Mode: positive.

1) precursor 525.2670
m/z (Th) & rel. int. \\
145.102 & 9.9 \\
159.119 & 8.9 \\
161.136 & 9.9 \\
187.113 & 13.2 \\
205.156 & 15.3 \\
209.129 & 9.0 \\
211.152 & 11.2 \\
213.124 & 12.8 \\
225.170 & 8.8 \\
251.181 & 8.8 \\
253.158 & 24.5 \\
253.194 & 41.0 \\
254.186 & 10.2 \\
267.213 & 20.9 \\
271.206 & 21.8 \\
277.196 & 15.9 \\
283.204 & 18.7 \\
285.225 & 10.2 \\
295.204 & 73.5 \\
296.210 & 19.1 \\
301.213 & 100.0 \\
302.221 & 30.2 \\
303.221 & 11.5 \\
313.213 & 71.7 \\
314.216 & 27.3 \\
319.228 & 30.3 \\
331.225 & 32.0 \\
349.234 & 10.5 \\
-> Ion C27H41O10+, likely [M+H]+ of C27H40O10; structure open. Likely class: Steroids and steroid derivatives. Eluted at 3.9 min.
Annotated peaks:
m/z 349.234 C21H33O4+
m/z 331.225 C21H31O3+
m/z 319.228 C20H31O3+
m/z 313.213 C21H29O2+
m/z 295.204 C21H27O+
m/z 283.204 C20H27O+
m/z 277.196 C21H25+
m/z 271.206 C19H27O+
m/z 267.213 C20H27+
m/z 253.194 C19H25+
m/z 253.158 C18H21O+
m/z 251.181 C19H23+
m/z 187.113 C13H15O+
m/z 145.102 C11H13+
Possible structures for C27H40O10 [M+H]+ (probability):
CC12CC(=O)C3C(CCC4CC(O)CCC43C)C1CCC2C(=O)COC1OC(C(=O)O)C(O)C(O)C1O, p=0.08
CC12CC(=O)C3C(CCC4CC(OC5OC(C(=O)O)C(O)C(O)C5O)CCC43C)C1CCC2C(=O)CO, p=0.07
CC12CCC(=O)CC1CCC1C2CCC2(C)C1CCC2(O)C(=O)COC1OC(C(=O)O)C(O)C(O)C1O (in silico), p=0.03
other, p=0.82

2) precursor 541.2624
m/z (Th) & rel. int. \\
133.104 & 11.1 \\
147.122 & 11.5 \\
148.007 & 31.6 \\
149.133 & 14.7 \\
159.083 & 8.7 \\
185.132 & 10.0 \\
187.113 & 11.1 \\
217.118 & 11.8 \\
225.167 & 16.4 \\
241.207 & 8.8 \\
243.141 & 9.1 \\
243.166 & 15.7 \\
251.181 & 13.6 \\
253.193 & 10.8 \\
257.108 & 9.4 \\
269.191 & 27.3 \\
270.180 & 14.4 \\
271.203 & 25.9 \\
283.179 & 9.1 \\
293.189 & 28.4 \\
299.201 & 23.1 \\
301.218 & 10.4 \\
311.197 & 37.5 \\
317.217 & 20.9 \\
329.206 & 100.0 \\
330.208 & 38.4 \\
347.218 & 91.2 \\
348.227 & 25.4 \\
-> Ion formula C27H41O11+; adduct and structure open. A better scan would help confirm this. Eluted at 4.0 min.

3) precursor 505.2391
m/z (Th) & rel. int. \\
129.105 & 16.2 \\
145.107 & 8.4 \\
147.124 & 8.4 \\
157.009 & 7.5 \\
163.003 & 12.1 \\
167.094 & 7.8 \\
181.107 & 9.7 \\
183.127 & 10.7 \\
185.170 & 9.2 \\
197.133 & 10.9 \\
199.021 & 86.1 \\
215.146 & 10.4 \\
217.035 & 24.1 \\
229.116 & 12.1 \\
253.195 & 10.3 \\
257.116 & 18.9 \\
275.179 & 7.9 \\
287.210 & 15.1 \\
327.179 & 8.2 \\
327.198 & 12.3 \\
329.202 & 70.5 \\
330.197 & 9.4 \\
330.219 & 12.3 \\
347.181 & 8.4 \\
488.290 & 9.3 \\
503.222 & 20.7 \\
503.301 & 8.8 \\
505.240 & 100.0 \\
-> Tentative composition C25H38NaO9+. Eluted at 4.1 min.
Annotated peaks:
m/z 505.240 C25H38NaO9+ (precursor)
m/z 347.181 C18H28NaO5+
m/z 217.035 C8H9O7+
m/z 199.021 C6H8NaO6+
m/z 197.133 C15H17+
m/z 181.107 C7H17O5+
m/z 157.009 C4H6NaO5+

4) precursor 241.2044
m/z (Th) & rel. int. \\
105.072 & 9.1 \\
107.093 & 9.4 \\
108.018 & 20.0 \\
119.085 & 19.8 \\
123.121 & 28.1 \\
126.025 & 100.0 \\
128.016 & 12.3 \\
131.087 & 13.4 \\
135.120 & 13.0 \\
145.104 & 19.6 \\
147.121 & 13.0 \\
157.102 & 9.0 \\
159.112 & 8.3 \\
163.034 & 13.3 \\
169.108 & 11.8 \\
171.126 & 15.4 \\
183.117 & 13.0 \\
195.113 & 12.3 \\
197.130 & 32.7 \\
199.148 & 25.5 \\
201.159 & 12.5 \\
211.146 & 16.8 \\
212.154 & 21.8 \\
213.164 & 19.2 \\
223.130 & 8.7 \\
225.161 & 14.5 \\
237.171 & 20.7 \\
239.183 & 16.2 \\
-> Unassigned. Eluted at 4.1 min.

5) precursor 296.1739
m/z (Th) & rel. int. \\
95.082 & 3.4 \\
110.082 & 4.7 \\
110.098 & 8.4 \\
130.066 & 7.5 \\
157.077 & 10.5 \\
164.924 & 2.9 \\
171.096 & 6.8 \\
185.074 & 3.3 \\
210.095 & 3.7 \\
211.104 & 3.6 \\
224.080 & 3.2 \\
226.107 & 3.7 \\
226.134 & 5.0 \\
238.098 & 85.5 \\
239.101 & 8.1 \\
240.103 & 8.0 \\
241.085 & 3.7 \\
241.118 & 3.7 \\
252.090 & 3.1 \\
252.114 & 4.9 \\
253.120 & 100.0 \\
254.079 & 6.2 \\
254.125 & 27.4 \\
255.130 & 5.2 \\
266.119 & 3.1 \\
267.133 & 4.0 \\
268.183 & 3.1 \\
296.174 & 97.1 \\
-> Ion C18H22N3O+, likely [M+H]+ of C18H21N3O; structure open. Eluted at 4.8 min.
Annotated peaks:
m/z 296.174 C18H22N3O+ (precursor)
m/z 252.114 C15H14N3O+
m/z 238.098 C14H12N3O+
m/z 226.134 C14H16N3+
m/z 157.077 C10H9N2+
m/z 130.066 C9H8N+
m/z 110.098 C7H12N+

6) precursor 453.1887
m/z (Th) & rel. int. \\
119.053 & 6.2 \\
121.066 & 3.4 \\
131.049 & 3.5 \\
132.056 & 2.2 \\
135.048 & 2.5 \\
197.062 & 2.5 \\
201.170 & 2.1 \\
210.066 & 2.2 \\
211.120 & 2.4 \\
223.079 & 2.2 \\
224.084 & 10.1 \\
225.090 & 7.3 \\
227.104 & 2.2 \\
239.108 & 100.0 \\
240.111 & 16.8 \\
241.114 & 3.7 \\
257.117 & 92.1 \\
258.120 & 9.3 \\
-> Tentative composition C24H30NaO7+. Eluted at 4.8 min.
Annotated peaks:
m/z 239.108 C16H15O2+

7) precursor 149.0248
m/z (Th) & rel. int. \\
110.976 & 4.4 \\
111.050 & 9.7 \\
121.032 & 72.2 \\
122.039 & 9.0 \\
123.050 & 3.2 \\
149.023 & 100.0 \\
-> Ranked ion formulas (unconfirmed): C5H9O3S+ (score 0.10, explains 46%). Eluted at 4.9 min.

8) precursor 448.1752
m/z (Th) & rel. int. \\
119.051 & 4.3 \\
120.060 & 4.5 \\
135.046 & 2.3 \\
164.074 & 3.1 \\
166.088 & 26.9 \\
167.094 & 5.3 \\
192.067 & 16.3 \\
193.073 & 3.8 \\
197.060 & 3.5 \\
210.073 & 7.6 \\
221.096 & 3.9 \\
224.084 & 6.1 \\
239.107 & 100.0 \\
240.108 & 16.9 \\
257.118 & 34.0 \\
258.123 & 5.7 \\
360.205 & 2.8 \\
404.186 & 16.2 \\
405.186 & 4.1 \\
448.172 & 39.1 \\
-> Tentative composition C26H26NO6+. Eluted at 5.1 min.
Annotated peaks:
m/z 448.172 C26H26NO6+ (precursor)
m/z 404.186 C25H26NO4+
m/z 257.118 C16H17O3+
m/z 239.107 C16H15O2+
m/z 192.067 C10H10NO3+
m/z 119.051 C8H7O+

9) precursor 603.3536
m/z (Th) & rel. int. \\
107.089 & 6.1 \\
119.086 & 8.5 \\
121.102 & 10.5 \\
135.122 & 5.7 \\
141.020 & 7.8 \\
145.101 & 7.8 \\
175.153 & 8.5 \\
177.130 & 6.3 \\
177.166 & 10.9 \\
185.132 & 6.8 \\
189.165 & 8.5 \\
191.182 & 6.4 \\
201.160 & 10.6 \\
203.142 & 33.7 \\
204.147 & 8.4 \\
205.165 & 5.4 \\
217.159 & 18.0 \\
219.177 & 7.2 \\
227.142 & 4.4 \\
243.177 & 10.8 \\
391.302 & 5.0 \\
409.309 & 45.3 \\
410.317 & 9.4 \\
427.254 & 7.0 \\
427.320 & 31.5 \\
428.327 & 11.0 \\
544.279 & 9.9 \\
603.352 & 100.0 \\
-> Neutral losses: C3H9N to 544.279, C6H8O6 to 427.320. Fragments with one fitting formula: 121.102 C9H13+, 119.086 C9H11+. Eluted at 5.3 min.

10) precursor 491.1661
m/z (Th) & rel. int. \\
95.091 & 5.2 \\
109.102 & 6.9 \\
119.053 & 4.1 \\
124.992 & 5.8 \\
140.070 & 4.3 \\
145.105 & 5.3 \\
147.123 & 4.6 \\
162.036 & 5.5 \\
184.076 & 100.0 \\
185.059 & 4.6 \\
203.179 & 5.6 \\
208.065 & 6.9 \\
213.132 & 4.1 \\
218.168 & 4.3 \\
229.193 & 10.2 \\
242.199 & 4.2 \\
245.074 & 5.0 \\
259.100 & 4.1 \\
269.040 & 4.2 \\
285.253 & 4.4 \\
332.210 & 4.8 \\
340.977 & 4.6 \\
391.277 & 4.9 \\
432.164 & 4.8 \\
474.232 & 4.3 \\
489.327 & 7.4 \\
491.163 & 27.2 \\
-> Fragments with one fitting formula: 109.102 C8H13+. Eluted at 5.3 min.

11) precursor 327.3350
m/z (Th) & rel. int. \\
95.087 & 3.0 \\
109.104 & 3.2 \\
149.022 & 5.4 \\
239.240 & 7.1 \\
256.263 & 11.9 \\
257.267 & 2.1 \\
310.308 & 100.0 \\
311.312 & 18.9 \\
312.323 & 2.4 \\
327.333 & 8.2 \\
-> Ion C20H43N2O+, likely [M+H]+ of C20H42N2O; structure open. A better scan would help confirm this. Eluted at 5.6 min.
Annotated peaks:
m/z 310.308 C20H40NO+
m/z 256.263 C16H34NO+
Possible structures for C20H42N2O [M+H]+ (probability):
N-(2-aminoethyl)octadecanamide, CCCCCCCCCCCCCCCCCC(=O)NCCN, p=0.08
palmitoylputrescine, CCCCCCCCCCCCCCCC(=O)NCCCCN, p=0.04
other, p=0.88

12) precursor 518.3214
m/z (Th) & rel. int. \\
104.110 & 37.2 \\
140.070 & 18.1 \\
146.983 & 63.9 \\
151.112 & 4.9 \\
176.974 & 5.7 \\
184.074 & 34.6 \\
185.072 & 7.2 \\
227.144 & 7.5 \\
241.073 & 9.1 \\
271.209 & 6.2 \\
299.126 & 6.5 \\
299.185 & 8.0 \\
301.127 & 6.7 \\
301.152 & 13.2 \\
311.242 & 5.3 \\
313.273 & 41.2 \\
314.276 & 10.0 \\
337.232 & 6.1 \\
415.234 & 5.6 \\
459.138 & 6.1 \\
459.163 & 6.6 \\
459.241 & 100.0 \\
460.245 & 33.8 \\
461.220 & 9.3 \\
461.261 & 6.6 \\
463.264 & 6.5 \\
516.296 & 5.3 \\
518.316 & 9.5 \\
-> Ion formula C24H50NNaO7P+; adduct and structure open. Likely class: Glycerophospholipids. Eluted at 7.1 min.
Annotated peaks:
m/z 518.316 C24H50NNaO7P+ (precursor)
m/z 461.261 C21H43NaO7P+
m/z 337.232 C18H34NaO4+
m/z 313.273 C19H37O3+
m/z 301.152 C13H27NaO4P+
m/z 299.126 C11H24O7P+
m/z 227.144 C16H19O+
m/z 151.112 C10H15O+
m/z 140.070 C7H10NO2+

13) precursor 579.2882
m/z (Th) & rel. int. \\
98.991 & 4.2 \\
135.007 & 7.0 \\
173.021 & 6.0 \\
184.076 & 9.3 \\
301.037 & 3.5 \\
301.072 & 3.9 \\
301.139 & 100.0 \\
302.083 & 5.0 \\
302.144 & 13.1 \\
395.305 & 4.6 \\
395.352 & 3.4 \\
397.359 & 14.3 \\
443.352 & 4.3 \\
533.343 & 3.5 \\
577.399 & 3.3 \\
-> Tentative composition C32H44NaO8+. A better scan would help confirm this. Eluted at 8.0 min.
Annotated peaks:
m/z 301.139 C16H22NaO4+
m/z 173.021 C8H6NaO3+

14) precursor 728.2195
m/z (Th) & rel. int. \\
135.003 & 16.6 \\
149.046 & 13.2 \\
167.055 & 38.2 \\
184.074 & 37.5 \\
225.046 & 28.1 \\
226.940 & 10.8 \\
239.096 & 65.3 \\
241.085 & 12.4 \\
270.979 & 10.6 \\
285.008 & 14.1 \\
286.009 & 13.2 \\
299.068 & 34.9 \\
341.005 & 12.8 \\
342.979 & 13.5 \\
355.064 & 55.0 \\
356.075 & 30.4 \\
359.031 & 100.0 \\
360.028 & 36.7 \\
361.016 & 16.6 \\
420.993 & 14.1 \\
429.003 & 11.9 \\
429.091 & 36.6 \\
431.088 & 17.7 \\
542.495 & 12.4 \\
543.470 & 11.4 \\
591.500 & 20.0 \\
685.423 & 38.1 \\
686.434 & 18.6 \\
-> Ranked ion formulas (unconfirmed): C35H38NO16+ (score 0.12, explains 82%). Eluted at 10.4 min.

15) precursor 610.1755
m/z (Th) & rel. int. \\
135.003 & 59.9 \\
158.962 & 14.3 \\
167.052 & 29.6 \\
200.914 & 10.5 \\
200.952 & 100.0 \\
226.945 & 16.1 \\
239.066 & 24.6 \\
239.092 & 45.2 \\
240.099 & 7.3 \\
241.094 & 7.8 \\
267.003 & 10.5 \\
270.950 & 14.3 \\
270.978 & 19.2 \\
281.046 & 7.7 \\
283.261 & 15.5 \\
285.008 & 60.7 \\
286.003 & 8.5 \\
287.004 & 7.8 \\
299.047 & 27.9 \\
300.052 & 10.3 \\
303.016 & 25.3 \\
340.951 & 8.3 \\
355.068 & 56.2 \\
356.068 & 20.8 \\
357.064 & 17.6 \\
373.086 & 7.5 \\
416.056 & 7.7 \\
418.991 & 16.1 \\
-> Reads as siloxane background ion. A better scan would help confirm this. Eluted at 10.5 min.

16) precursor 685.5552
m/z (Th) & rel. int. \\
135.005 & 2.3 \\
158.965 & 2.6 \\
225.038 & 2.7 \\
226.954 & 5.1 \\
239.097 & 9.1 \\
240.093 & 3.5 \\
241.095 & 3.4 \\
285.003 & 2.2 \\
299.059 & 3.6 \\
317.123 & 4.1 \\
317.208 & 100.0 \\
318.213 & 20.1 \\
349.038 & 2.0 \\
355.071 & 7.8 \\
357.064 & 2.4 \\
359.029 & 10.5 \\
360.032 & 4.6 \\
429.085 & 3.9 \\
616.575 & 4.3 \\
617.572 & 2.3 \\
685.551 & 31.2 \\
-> Ion C45H74NaO3+, likely [M+Na]+ of C45H74O3; structure open. Likely class: Steroids and steroid derivatives. A better scan would help confirm this. Eluted at 10.8 min.
Annotated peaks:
m/z 685.551 C45H74NaO3+ (precursor)
m/z 317.208 C18H30NaO3+

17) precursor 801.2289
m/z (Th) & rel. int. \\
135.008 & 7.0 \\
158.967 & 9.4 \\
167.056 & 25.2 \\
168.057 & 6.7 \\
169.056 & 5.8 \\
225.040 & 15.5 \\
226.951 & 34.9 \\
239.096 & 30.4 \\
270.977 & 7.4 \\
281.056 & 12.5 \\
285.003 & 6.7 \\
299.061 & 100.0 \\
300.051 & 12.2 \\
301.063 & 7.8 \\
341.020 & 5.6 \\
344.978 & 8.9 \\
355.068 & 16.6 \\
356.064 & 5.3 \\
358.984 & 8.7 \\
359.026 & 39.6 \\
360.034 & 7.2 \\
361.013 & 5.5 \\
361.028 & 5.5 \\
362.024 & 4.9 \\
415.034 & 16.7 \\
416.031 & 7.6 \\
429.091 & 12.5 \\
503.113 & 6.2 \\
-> Reads as siloxane background ion. Eluted at 11.1 min.

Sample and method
Source given for the study: animalia
Mass spectrometer: maXis
Preparation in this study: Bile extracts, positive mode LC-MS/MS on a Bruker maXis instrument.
Material: bile
Method: positive mode LC-MS/MS, maXis
Dataset: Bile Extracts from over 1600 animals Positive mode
Keywords: Bile Acids, Animals, Bile Salts
Accession: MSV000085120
